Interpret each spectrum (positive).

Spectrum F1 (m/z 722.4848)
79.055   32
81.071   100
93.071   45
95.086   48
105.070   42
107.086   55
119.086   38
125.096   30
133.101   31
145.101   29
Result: Ion C40H68NO10+, likely [M+NH4]+ of C40H64O10; structure open. (p = 0.77). Elutes at 4.8 min.
Fragment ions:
79.055 C6H7+
81.071 C6H9+
93.071 C7H9+
95.086 C7H11+
105.070 C8H9+
107.086 C8H11+
119.086 C9H11+
125.096 C8H13O+
133.101 C10H13+
145.101 C11H13+

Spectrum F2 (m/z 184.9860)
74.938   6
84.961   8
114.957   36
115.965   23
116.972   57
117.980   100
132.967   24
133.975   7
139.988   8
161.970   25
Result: Likely inorganic or metal-containing ion. (p = 0.80). Elutes at 4.8 min.

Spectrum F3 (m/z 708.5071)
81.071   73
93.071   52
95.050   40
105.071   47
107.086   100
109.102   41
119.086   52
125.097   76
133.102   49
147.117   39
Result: Ion C40H70NO9+, likely [M+NH4]+ of C40H66O9; structure open. (p = 0.78). Elutes at 4.7 min.
Fragment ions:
81.071 C6H9+
93.071 C7H9+
95.050 C6H7O+
105.071 C8H9+
107.086 C8H11+
109.102 C8H13+
119.086 C9H11+
125.097 C8H13O+
133.102 C10H13+
147.117 C11H15+

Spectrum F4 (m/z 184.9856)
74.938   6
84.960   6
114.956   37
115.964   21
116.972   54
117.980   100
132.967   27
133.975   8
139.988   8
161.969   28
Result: Likely inorganic or metal-containing ion. (p = 0.80). Elutes at 4.8 min.

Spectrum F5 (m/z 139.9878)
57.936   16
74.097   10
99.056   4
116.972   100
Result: Likely inorganic or metal-containing ion. A better scan would help confirm this. (p = 0.74). Elutes at 4.9 min.

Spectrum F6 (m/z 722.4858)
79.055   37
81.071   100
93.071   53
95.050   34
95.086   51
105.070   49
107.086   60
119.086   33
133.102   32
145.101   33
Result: Ion C40H68NO10+, likely [M+NH4]+ of C40H64O10; structure open. (p = 0.77). Elutes at 4.7 min.
Fragment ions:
79.055 C6H7+
81.071 C6H9+
93.071 C7H9+
95.050 C6H7O+
95.086 C7H11+
105.070 C8H9+
107.086 C8H11+
119.086 C9H11+
133.102 C10H13+
145.101 C11H13+

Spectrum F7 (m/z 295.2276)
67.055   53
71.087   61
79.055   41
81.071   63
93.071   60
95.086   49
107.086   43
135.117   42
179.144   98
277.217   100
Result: A weak lead: FA 18:3;O, C18H30O3, [M+H]+. (p = 0.54). Elutes at 4.6 min.
Fragment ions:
67.055 C5H7+
71.087 C5H11+
79.055 C6H7+
81.071 C6H9+
93.071 C7H9+
95.086 C7H11+
107.086 C8H11+
135.117 C10H15+
179.144 C12H19O+
277.217 C18H29O2+ (loss of H2O)

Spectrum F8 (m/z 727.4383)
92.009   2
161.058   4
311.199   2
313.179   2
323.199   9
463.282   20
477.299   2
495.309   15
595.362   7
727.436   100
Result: Ranked ion formulas (unconfirmed): C40H64NaO10+ 0.09. Elutes at 4.8 min.

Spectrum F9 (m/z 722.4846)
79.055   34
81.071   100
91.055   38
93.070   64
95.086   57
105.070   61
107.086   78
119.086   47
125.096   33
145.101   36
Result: Ion C40H68NO10+, likely [M+NH4]+ of C40H64O10; structure open. (p = 0.77). Elutes at 4.9 min.
Fragment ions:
79.055 C6H7+
81.071 C6H9+
91.055 C7H7+
93.070 C7H9+
95.086 C7H11+
105.070 C8H9+
107.086 C8H11+
119.086 C9H11+
125.096 C8H13O+
145.101 C11H13+

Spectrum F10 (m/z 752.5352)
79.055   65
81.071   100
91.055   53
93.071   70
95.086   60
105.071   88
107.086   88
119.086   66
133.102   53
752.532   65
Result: By mass alone: 133.102 C10H13+, 119.086 C9H11+, 107.086 C8H11+, 105.071 C8H9+, 95.086 C7H11+, 93.071 C7H9+, 91.055 C7H7+, 81.071 C6H9+, 79.055 C6H7+. Commonly read as 91.055 (benzyl or tropylium), though other structures fit. Ranked ion formulas (unconfirmed): C42H74NO10+ 0.13. Elutes at 4.6 min.

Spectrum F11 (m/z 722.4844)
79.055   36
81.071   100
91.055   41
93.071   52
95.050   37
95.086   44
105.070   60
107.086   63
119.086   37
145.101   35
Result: Ion C40H68NO10+, likely [M+NH4]+ of C40H64O10; structure open. (p = 0.77). Elutes at 4.7 min.
Fragment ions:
79.055 C6H7+
81.071 C6H9+
91.055 C7H7+
93.071 C7H9+
95.050 C6H7O+
95.086 C7H11+
105.070 C8H9+
107.086 C8H11+
119.086 C9H11+
145.101 C11H13+

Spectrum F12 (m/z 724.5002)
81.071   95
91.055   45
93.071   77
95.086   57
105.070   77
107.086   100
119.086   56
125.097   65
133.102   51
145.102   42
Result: Ion C40H70NO10+, likely [M+NH4]+ of C40H66O10; structure open. (p = 0.81). Elutes at 4.7 min.
Fragment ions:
81.071 C6H9+
91.055 C7H7+
93.071 C7H9+
95.086 C7H11+
105.070 C8H9+
107.086 C8H11+
119.086 C9H11+
125.097 C8H13O+
133.102 C10H13+
145.102 C11H13+

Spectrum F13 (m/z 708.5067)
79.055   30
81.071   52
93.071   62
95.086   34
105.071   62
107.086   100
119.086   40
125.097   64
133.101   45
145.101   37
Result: Ion C40H70NO9+, likely [M+NH4]+ of C40H66O9; structure open. (p = 0.78). Elutes at 4.6 min.
Fragment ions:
79.055 C6H7+
81.071 C6H9+
93.071 C7H9+
95.086 C7H11+
105.071 C8H9+
107.086 C8H11+
119.086 C9H11+
125.097 C8H13O+
133.101 C10H13+
145.101 C11H13+

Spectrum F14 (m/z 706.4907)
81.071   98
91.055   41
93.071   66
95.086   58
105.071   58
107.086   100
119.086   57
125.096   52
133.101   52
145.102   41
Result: Ion C40H68NO9+, likely [M+NH4]+ of C40H64O9; structure open. (p = 0.77). Elutes at 4.8 min.
Fragment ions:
81.071 C6H9+
91.055 C7H7+
93.071 C7H9+
95.086 C7H11+
105.071 C8H9+
107.086 C8H11+
119.086 C9H11+
125.096 C8H13O+
133.101 C10H13+
145.102 C11H13+

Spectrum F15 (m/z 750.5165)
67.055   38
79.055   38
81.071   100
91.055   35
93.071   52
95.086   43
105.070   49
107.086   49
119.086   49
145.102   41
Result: Ion formula probably C42H72NO10+. (p = 0.76). Elutes at 4.7 min.
Fragment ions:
67.055 C5H7+
79.055 C6H7+
81.071 C6H9+
91.055 C7H7+
93.071 C7H9+
95.086 C7H11+
105.070 C8H9+
107.086 C8H11+
119.086 C9H11+
145.102 C11H13+

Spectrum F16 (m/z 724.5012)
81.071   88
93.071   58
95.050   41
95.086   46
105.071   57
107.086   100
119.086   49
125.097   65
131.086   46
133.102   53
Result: Ion C40H70NO10+, likely [M+NH4]+ of C40H66O10; structure open. (p = 0.81). Elutes at 4.6 min.
Fragment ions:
81.071 C6H9+
93.071 C7H9+
95.050 C6H7O+
95.086 C7H11+
105.071 C8H9+
107.086 C8H11+
119.086 C9H11+
125.097 C8H13O+
131.086 C10H11+
133.102 C10H13+

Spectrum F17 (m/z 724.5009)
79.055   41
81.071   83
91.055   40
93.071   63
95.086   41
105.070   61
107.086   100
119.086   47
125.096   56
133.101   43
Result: Ion C40H70NO10+, likely [M+NH4]+ of C40H66O10; structure open. (p = 0.81). Elutes at 4.7 min.
Fragment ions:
79.055 C6H7+
81.071 C6H9+
91.055 C7H7+
93.071 C7H9+
95.086 C7H11+
105.070 C8H9+
107.086 C8H11+
119.086 C9H11+
125.096 C8H13O+
133.101 C10H13+

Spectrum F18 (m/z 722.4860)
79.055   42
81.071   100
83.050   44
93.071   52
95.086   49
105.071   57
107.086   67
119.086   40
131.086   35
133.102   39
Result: Ion C40H68NO10+, likely [M+NH4]+ of C40H64O10; structure open. (p = 0.77). Elutes at 4.6 min.
Fragment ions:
79.055 C6H7+
81.071 C6H9+
83.050 C5H7O+
93.071 C7H9+
95.086 C7H11+
105.071 C8H9+
107.086 C8H11+
119.086 C9H11+
131.086 C10H11+
133.102 C10H13+

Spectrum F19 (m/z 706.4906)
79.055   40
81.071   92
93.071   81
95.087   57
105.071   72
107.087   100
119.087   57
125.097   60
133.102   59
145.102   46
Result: Ion C40H68NO9+, likely [M+NH4]+ of C40H64O9; structure open. (p = 0.77). Elutes at 4.7 min.
Fragment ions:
79.055 C6H7+
81.071 C6H9+
93.071 C7H9+
95.087 C7H11+
105.071 C8H9+
107.087 C8H11+
119.087 C9H11+
125.097 C8H13O+
133.102 C10H13+
145.102 C11H13+

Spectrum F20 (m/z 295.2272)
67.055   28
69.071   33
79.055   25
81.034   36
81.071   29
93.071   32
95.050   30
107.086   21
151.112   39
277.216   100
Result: A weak lead: FA 18:3;O, C18H30O3, [M+H]+. (p = 0.56). Elutes at 4.8 min.
Fragment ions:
67.055 C5H7+
69.071 C5H9+
79.055 C6H7+
81.034 C5H5O+
81.071 C6H9+
93.071 C7H9+
95.050 C6H7O+
107.086 C8H11+
151.112 C10H15O+
277.216 C18H29O2+ (loss of H2O)

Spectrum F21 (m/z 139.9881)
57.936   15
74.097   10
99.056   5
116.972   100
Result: Likely inorganic or metal-containing ion. A better scan would help confirm this. (p = 0.78). Elutes at 4.8 min.

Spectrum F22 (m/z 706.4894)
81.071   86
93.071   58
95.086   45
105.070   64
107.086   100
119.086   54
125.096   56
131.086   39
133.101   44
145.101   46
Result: Ion C40H68NO9+, likely [M+NH4]+ of C40H64O9; structure open. (p = 0.77). Elutes at 4.8 min.
Fragment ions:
81.071 C6H9+
93.071 C7H9+
95.086 C7H11+
105.070 C8H9+
107.086 C8H11+
119.086 C9H11+
125.096 C8H13O+
131.086 C10H11+
133.101 C10H13+
145.101 C11H13+

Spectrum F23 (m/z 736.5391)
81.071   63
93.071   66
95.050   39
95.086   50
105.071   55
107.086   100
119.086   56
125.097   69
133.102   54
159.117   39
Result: By mass alone: 159.117 C12H15+, 133.102 C10H13+, 125.097 C8H13O+, 119.086 C9H11+, 107.086 C8H11+, 105.071 C8H9+, 95.086 C7H11+, 95.050 C6H7O+, 93.071 C7H9+, 81.071 C6H9+. Ranked ion formulas (unconfirmed): C42H74NO9+ 0.30. Elutes at 4.6 min.

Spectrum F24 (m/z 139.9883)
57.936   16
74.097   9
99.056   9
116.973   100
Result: Likely inorganic or metal-containing ion. A better scan would help confirm this. (p = 0.76). Elutes at 4.8 min.

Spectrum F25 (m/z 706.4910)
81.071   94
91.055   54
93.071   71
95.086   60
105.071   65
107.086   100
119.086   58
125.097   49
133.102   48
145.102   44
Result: Ion C40H68NO9+, likely [M+NH4]+ of C40H64O9; structure open. (p = 0.77). Elutes at 4.6 min.
Fragment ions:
81.071 C6H9+
91.055 C7H7+
93.071 C7H9+
95.086 C7H11+
105.071 C8H9+
107.086 C8H11+
119.086 C9H11+
125.097 C8H13O+
133.102 C10H13+
145.102 C11H13+

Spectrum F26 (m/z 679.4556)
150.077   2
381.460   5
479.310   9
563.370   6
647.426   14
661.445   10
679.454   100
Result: Losses from the precursor: H2O to 661.445. Ranked ion formulas (unconfirmed): C37H63N2O9+ 0.15. Elutes at 4.8 min.

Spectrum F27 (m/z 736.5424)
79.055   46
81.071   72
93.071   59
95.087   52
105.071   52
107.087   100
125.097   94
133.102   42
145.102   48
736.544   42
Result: By mass alone: 145.102 C11H13+, 133.102 C10H13+, 125.097 C8H13O+, 107.087 C8H11+, 105.071 C8H9+, 95.087 C7H11+, 93.071 C7H9+, 81.071 C6H9+, 79.055 C6H7+. Elutes at 4.7 min.

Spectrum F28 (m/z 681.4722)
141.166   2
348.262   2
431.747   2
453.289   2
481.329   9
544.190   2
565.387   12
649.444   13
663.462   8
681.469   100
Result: Losses from the precursor: H2O to 663.462. Ranked ion formulas (unconfirmed): C37H65N2O9+ 0.10. Elutes at 4.9 min.

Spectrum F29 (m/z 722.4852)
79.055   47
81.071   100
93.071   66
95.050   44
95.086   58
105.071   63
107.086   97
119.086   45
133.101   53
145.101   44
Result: Ion C40H68NO10+, likely [M+NH4]+ of C40H64O10; structure open. (p = 0.77). Elutes at 4.7 min.
Fragment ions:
79.055 C6H7+
81.071 C6H9+
93.071 C7H9+
95.050 C6H7O+
95.086 C7H11+
105.071 C8H9+
107.086 C8H11+
119.086 C9H11+
133.101 C10H13+
145.101 C11H13+

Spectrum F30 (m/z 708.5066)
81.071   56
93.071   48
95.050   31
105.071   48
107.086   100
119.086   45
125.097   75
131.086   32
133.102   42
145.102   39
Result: Ion C40H70NO9+, likely [M+NH4]+ of C40H66O9; structure open. (p = 0.78). Elutes at 4.6 min.
Fragment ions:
81.071 C6H9+
93.071 C7H9+
95.050 C6H7O+
105.071 C8H9+
107.086 C8H11+
119.086 C9H11+
125.097 C8H13O+
131.086 C10H11+
133.102 C10H13+
145.102 C11H13+

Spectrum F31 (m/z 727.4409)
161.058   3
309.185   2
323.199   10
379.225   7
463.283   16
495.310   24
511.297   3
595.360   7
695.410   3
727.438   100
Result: Ion formula probably C40H64NaO10+. (p = 0.64). Elutes at 4.6 min.
Fragment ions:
161.058 C8H10NaO2+
323.199 C20H28NaO2+
379.225 C23H32NaO3+
463.283 C28H40NaO4+
595.360 C34H52NaO7+
727.438 C40H64NaO10+ (precursor)

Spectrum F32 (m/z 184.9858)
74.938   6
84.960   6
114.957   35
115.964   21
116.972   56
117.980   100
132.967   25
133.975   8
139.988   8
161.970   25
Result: Likely inorganic or metal-containing ion. (p = 0.80). Elutes at 4.8 min.

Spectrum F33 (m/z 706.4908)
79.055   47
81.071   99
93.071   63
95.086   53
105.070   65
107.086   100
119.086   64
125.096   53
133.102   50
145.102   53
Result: Ion C40H68NO9+, likely [M+NH4]+ of C40H64O9; structure open. (p = 0.77). Elutes at 4.7 min.
Fragment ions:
79.055 C6H7+
81.071 C6H9+
93.071 C7H9+
95.086 C7H11+
105.070 C8H9+
107.086 C8H11+
119.086 C9H11+
125.096 C8H13O+
133.102 C10H13+
145.102 C11H13+

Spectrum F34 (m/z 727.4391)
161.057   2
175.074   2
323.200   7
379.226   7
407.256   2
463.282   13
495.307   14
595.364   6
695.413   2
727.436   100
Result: Losses from the precursor: CH4O to 695.413. Ranked ion formulas (unconfirmed): C40H64NaO10+ 0.16. Elutes at 4.7 min.

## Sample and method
Species: Acalypha siamensis
Mass spectrometer: Q Exactive
Study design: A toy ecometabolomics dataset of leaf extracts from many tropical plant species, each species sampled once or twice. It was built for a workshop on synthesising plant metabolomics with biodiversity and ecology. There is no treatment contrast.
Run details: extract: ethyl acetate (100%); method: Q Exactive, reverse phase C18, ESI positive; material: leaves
Study: sdiv ecometabolomics toydataset
